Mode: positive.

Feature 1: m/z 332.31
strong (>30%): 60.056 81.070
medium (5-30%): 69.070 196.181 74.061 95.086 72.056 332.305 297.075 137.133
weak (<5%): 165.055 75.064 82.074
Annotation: Low-mass fragments fit 95.086 C7H11+, 81.070 C6H9+, 74.061 C3H8NO+, 69.070 C5H9+. tR 5.6 min.

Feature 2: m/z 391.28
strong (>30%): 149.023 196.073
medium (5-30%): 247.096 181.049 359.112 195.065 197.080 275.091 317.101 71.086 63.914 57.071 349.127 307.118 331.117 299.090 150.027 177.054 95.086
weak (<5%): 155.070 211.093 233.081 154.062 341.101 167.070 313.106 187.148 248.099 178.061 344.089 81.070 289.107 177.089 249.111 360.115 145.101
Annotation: Low-mass fragments fit 95.086 C7H11+, 71.086 C5H11+, 57.071 C4H9+. tR 5.6 min.

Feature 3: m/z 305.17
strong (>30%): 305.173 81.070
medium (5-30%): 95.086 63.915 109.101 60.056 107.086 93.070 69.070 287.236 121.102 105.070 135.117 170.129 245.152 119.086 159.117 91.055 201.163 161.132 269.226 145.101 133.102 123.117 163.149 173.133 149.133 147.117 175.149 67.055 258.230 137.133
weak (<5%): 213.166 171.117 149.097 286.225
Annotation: Low-mass fragments fit 173.133 C13H17+, 171.117 C13H15+, 170.129 C8H16N3O+, 163.149 C12H19+, 159.117 C12H15+, 149.133 C11H17+, 147.117 C11H15+, 145.101 C11H13+, 137.133 C10H17+, 119.086 C9H11+, 109.101 C8H13+, 107.086 C8H11+, 105.070 C8H9+, 95.086 C7H11+, 93.070 C7H9+, 91.055 C7H7+, 81.070 C6H9+, 69.070 C5H9+, 67.055 C5H7+. Possible markers: 91.055 (benzyl or tropylium). tR 5.6 min.

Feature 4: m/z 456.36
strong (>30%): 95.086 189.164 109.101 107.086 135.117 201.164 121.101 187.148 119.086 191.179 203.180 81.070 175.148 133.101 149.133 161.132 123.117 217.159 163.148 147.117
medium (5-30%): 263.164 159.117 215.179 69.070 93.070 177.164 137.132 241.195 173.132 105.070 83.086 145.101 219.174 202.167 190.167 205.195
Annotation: Low-mass fragments fit 173.132 C13H17+, 163.148 C12H19+, 161.132 C12H17+, 159.117 C12H15+, 149.133 C11H17+, 147.117 C11H15+, 145.101 C11H13+, 137.132 C10H17+, 119.086 C9H11+, 109.101 C8H13+, 107.086 C8H11+, 105.070 C8H9+, 95.086 C7H11+, 93.070 C7H9+, 83.086 C6H11+, 81.070 C6H9+, 69.070 C5H9+. tR 5.6 min.

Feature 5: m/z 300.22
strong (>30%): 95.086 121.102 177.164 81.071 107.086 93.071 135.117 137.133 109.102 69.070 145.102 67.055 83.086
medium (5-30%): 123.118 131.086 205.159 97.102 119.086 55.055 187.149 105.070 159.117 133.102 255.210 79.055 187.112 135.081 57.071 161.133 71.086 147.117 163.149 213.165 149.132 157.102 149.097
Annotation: Low-mass fragments fit 163.149 C12H19+, 149.132 C11H17+, 137.133 C10H17+, 109.102 C8H13+, 107.086 C8H11+, 97.102 C7H13+, 95.086 C7H11+, 93.071 C7H9+, 81.071 C6H9+, 79.055 C6H7+, 71.086 C5H11+, 69.070 C5H9+, 67.055 C5H7+. tR 5.6 min.

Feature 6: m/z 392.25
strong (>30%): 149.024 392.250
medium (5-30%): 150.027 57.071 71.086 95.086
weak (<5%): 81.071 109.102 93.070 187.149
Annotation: Low-mass fragments fit 95.086 C7H11+, 71.086 C5H11+. tR 5.6 min.

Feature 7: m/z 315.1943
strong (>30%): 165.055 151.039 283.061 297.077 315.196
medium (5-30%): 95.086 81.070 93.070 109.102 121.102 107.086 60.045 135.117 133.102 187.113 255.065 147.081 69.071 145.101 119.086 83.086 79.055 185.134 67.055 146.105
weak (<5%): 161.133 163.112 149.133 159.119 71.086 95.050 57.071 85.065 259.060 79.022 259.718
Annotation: Low-mass fragments fit 145.101 C11H13+, 119.086 C9H11+, 109.102 C8H13+, 107.086 C8H11+, 95.086 C7H11+, 93.070 C7H9+, 83.086 C6H11+, 81.070 C6H9+, 79.055 C6H7+, 69.071 C5H9+, 67.055 C5H7+, 60.045 C2H6NO+. tR 5.6 min.

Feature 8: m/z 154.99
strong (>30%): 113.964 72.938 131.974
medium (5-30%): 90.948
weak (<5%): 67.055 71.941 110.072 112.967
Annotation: Reads as inorganic or metal-containing ion. tR 5.6 min.

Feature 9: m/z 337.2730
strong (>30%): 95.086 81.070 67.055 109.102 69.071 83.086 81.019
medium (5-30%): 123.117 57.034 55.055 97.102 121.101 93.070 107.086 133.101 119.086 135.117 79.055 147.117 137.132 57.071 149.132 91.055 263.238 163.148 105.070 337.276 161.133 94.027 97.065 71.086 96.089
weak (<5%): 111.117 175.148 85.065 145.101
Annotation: Low-mass fragments fit 163.148 C12H19+, 161.133 C12H17+, 149.132 C11H17+, 147.117 C11H15+, 137.132 C10H17+, 119.086 C9H11+, 109.102 C8H13+, 107.086 C8H11+, 105.070 C8H9+, 97.102 C7H13+, 97.065 C6H9O+, 95.086 C7H11+, 93.070 C7H9+, 91.055 C7H7+, 83.086 C6H11+, 81.070 C6H9+, 79.055 C6H7+, 71.086 C5H11+, 69.071 C5H9+, 67.055 C5H7+, 57.071 C4H9+, 57.034 C3H5O+. tR 5.7 min.

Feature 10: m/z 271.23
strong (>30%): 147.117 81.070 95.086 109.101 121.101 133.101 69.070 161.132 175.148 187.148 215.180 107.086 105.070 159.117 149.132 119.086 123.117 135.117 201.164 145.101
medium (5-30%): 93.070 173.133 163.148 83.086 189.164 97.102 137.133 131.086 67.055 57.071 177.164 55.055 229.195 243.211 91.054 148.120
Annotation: Low-mass fragments fit 69.070 C5H9+, 67.055 C5H7+, 57.071 C4H9+, 55.055 C4H7+. tR 5.7 min.

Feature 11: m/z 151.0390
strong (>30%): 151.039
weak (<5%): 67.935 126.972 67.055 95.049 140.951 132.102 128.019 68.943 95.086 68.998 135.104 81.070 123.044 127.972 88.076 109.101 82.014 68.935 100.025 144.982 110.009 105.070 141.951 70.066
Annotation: Low-mass fragments fit 123.044 C7H7O2+, 95.049 C6H7O+, 88.076 C4H10NO+, 67.055 C5H7+. tR 5.7 min.

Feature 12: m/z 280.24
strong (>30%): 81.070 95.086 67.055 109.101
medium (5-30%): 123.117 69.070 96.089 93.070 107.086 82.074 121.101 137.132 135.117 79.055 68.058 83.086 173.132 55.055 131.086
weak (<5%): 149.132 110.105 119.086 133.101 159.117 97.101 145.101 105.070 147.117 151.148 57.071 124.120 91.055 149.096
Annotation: Low-mass fragments fit 137.132 C10H17+, 109.101 C8H13+, 107.086 C8H11+, 95.086 C7H11+, 93.070 C7H9+, 83.086 C6H11+, 81.070 C6H9+, 79.055 C6H7+, 69.070 C5H9+, 67.055 C5H7+, 55.055 C4H7+. tR 5.7 min.

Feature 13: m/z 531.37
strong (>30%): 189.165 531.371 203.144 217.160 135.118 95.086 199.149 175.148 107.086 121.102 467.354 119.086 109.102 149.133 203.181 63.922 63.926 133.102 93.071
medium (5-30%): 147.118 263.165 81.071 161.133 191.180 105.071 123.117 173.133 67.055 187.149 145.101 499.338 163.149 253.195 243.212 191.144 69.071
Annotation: Low-mass fragments fit 173.133 C13H17+, 163.149 C12H19+, 161.133 C12H17+, 149.133 C11H17+, 147.118 C11H15+, 145.101 C11H13+, 119.086 C9H11+, 109.102 C8H13+, 107.086 C8H11+, 105.071 C8H9+, 95.086 C7H11+, 93.071 C7H9+, 81.071 C6H9+, 69.071 C5H9+, 67.055 C5H7+. tR 5.7 min.

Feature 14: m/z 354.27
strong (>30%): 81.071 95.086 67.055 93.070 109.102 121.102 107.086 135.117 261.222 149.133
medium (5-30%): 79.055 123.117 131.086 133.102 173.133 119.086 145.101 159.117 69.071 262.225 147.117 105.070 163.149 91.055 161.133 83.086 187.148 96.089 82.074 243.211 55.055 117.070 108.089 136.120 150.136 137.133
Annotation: Low-mass fragments fit 149.133 C11H17+, 147.117 C11H15+, 145.101 C11H13+, 137.133 C10H17+, 131.086 C10H11+, 119.086 C9H11+, 117.070 C9H9+, 109.102 C8H13+, 107.086 C8H11+, 105.070 C8H9+, 95.086 C7H11+, 93.070 C7H9+, 91.055 C7H7+, 83.086 C6H11+, 81.071 C6H9+, 79.055 C6H7+, 69.071 C5H9+, 67.055 C5H7+. tR 5.7 min.

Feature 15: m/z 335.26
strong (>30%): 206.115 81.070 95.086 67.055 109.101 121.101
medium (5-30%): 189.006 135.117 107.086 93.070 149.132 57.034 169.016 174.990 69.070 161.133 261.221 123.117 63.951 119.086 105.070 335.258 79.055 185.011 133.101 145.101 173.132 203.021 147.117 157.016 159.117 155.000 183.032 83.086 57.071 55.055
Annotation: Low-mass fragments fit 173.132 C13H17+, 161.133 C12H17+, 159.117 C12H15+, 149.132 C11H17+, 147.117 C11H15+, 145.101 C11H13+, 119.086 C9H11+, 109.101 C8H13+, 107.086 C8H11+, 105.070 C8H9+, 95.086 C7H11+, 93.070 C7H9+, 83.086 C6H11+, 81.070 C6H9+, 79.055 C6H7+, 69.070 C5H9+, 67.055 C5H7+, 55.055 C4H7+. tR 5.8 min.

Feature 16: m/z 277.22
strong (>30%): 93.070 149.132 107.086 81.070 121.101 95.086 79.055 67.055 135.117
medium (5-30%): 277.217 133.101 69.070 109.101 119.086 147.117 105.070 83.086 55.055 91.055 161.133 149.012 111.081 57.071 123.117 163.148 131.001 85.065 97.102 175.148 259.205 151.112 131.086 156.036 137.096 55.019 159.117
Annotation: Low-mass fragments fit 69.070 C5H9+, 67.055 C5H7+, 57.071 C4H9+, 55.055 C4H7+, 55.019 C3H3O+. tR 5.8 min.

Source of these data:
Species: Euphorbiaceae
MS platform: Q-Exactive Plus
Preparation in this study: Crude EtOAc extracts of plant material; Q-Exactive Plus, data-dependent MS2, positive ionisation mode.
Method: Q-Exactive Plus, ddMS2, positive mode
Extract: ethyl acetate
Setting: New Caledonia
Material: plant crude extract
Data set: New Caledonian Euphorbiaceae part1
MassIVE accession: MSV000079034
